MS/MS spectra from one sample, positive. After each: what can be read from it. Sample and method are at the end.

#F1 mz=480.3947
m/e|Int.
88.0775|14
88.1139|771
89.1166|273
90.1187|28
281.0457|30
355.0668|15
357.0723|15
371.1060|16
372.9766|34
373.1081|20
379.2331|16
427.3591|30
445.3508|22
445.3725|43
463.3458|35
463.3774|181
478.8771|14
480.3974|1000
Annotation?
Best ion formula, uncertain: C29H52NO4+. The selected precursor is its M+2 isotope peak. It comes off at 486 s.

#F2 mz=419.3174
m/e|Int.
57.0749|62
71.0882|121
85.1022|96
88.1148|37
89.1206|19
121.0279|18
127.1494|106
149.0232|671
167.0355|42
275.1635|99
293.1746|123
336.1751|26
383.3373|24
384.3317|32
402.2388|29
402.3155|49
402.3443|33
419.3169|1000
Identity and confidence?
Best ion formula, uncertain: C26H43O4+. This spectrum alone may not be enough to confirm it. It comes off at 497 s.
Fragment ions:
- m/z 85.1022 C6H13+
- m/z 149.0232 C8H5O3+
- m/z 275.1635 C17H23O3+ loss of C9H20O
- m/z 293.1746 C17H25O4+ loss of C9H18
- m/z 419.3169 C26H43O4+ precursor
Candidates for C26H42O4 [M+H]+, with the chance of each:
- Diisononyl phthalate, CC(C)CCCCCCOC(=O)c1ccccc1C(=O)OCCCCCCC(C)C (0.21)
- Bis(3,5,5-trimethylhexyl) phthalate, CC(CCOC(=O)c1ccccc1C(=O)OCCC(C)CC(C)(C)C)CC(C)(C)C (0.05)
- other (0.74)

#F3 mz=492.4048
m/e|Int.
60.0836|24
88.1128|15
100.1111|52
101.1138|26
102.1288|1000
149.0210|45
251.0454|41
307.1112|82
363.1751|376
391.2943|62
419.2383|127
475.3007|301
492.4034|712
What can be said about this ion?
Best ion formula, uncertain: C30H54NO4+. This spectrum alone may not be enough to confirm it. It comes off at 392 s.

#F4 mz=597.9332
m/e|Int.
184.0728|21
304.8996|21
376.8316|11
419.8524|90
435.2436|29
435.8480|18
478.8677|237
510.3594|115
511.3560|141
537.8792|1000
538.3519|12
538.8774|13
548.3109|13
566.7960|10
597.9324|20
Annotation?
Likely inorganic or metal-containing ion. It comes off at 126 s.

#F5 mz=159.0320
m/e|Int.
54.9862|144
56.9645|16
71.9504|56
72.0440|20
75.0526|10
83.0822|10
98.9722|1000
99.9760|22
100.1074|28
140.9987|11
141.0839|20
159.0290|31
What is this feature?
Likely inorganic or metal-containing ion. It comes off at 12 s.

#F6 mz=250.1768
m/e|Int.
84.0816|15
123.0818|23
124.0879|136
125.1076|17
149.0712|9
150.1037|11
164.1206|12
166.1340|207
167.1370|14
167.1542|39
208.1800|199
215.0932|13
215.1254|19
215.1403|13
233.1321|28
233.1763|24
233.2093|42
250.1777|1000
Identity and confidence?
Ion C13H25NNaO2+, likely [M+Na]+ of C13H25NO2; structure open. Another ion of the same compound would help confirm this. It comes off at 143 s.
Fragment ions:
- m/z 84.0816 C5H10N+ loss of C8H15NaO2
- m/z 250.1777 C13H25NNaO2+ precursor

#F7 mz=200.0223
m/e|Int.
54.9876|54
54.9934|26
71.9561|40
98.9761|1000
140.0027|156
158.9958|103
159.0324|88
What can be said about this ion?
Reads as calcium adduct ion (CaC6H10NO4+). It comes off at 170 s.

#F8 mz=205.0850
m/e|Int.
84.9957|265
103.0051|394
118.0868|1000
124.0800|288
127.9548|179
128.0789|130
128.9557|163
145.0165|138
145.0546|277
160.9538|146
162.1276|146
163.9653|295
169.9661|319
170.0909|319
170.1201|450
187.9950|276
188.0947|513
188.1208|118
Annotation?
Best ion formula, uncertain: C12H13O3+. This spectrum alone may not be enough to confirm it. Much of the strong signal is not assigned to this ion. It comes off at 169 s.

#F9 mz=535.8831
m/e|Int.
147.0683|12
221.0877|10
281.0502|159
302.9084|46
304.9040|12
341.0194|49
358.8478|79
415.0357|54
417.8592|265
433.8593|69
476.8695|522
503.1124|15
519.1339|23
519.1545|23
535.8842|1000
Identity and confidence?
Likely inorganic or metal-containing ion. It comes off at 244 s.

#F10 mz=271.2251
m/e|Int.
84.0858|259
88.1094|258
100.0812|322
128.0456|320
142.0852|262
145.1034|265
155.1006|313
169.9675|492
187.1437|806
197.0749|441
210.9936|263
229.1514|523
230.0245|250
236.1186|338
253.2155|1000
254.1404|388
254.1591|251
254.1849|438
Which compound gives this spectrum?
Neutral losses: H2O to 253.2155. It comes off at 466 s.

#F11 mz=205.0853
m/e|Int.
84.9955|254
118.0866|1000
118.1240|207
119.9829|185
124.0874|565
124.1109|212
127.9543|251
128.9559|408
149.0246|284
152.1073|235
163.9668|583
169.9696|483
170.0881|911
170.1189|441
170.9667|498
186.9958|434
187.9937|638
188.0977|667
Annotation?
Unknown. It comes off at 419 s.

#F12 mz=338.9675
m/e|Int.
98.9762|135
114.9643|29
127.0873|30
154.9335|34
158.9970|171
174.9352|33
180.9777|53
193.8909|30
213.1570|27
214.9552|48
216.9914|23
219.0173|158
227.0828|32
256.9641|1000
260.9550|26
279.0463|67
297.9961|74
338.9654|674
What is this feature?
Likely inorganic or metal-containing ion. It comes off at 9 s.

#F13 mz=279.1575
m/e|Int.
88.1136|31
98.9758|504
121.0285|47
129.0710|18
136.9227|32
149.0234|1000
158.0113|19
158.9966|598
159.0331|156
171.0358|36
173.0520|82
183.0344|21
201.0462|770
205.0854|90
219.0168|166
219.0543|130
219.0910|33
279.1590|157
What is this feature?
Reads as calcium adduct ion (CaC10H27N2O4+). It comes off at 50 s.

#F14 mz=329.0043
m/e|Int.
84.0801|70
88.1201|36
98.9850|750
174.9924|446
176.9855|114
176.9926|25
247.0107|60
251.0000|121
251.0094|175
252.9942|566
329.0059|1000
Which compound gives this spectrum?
Low-mass fragments fit 84.0801 C5H10N+. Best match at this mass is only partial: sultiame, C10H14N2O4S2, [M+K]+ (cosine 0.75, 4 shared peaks). It comes off at 171 s.

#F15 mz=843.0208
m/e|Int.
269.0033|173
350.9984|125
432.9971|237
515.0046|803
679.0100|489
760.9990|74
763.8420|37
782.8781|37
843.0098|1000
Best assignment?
Reads as salt cluster ion (C20H30O20Na11+). It comes off at 25 s.

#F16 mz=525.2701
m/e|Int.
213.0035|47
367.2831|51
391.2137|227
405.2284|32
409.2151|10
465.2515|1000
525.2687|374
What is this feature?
Formula candidates: C27H41O10+ 0.44. It comes off at 191 s.

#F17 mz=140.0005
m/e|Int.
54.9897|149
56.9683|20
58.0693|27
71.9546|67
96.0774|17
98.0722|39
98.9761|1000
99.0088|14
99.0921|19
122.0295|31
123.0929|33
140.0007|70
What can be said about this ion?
Likely inorganic or metal-containing ion. It comes off at 492 s.

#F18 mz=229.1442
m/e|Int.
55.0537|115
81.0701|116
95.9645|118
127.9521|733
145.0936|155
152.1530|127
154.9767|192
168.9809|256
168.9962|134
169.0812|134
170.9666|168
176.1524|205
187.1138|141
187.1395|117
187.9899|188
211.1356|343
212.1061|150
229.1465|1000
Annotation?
Low-mass fragments fit 81.0701 C6H9+, 55.0537 C4H7+. It comes off at 471 s.

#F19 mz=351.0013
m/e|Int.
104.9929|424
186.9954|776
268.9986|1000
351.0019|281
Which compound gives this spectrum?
Reads as salt cluster ion (C8H12O8Na5+). It comes off at 23 s.

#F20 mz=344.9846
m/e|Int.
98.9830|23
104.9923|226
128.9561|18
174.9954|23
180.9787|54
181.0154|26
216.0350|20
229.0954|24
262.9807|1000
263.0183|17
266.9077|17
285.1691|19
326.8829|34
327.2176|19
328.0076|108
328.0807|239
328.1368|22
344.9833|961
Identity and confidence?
Formula candidates: C11H9N2O7S2+ 0.45. It comes off at 27 s.

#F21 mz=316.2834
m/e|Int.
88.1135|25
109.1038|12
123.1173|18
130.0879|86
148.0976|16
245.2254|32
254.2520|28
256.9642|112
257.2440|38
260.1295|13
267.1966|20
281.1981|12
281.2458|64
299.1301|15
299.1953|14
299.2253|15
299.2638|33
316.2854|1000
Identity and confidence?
Neutral losses: H2O + NH3 to 281.2458. Low-mass fragments fit 148.0976 C6H14NO3+. It comes off at 43 s.

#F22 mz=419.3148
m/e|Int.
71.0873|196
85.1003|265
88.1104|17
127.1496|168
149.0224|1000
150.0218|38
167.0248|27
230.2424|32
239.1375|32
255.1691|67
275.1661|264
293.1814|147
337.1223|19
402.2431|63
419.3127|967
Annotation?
Best ion formula, uncertain: C26H43O4+. This spectrum alone may not be enough to confirm it. It comes off at 58 s.
Fragment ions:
- m/z 85.1003 C6H13+
- m/z 149.0224 C8H5O3+
- m/z 275.1661 C17H23O3+ loss of C9H20O
- m/z 419.3127 C26H43O4+ precursor
Candidates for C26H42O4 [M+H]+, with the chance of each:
- Diisononyl phthalate, CC(C)CCCCCCOC(=O)c1ccccc1C(=O)OCCCCCCC(C)C (0.16)
- Maxacalcitol, C=C1C(=CC=C2CCCC3(C)C2CCC3C(C)OCCC(C)(C)O)CC(O)CC1O (0.12)
- Bis(3,5,5-trimethylhexyl) phthalate, CC(CCOC(=O)c1ccccc1C(=O)OCCC(C)CC(C)(C)C)CC(C)(C)C (0.05)
- Dinonyl phthalate, CCCCCCCCCOC(=O)c1ccccc1C(=O)OCCCCCCCCC (0.04)
- other (0.63)

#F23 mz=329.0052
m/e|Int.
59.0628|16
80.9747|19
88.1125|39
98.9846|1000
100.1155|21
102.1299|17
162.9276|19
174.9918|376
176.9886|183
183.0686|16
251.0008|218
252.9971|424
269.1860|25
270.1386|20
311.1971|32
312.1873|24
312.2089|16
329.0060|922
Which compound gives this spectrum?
Best ion formula, uncertain: C9H19Cl3O4P+. The selected precursor is its M+2 isotope peak. It comes off at 71 s.

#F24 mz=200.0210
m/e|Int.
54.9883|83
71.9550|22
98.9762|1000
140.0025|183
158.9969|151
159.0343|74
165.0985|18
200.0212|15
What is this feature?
Reads as calcium adduct ion (CaC6H10NO4+). It comes off at 134 s.

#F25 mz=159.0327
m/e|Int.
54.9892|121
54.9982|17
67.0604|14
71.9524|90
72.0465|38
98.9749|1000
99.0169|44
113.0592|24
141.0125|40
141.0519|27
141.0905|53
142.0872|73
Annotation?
Likely inorganic or metal-containing ion. It comes off at 406 s.

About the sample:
Material: lipid standards
Run type: standard
Method: positive mode
Study: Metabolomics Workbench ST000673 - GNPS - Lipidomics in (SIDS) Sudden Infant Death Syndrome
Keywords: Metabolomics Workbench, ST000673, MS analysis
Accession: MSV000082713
